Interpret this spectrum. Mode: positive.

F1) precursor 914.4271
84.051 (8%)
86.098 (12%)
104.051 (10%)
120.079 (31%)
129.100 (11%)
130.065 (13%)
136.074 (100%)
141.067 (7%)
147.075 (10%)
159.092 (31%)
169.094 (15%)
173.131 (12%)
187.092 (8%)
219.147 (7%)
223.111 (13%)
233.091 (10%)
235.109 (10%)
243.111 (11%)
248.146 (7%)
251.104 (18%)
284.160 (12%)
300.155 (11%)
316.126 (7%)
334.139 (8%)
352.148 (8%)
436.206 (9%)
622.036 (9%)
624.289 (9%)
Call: By mass alone: 173.131 C13H17+, 130.065 C9H8N+. RT 5.4 min.

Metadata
Acquired on: maXis
Run details: run type: blank
Data set: Antibiotic Mice Liver data
Repository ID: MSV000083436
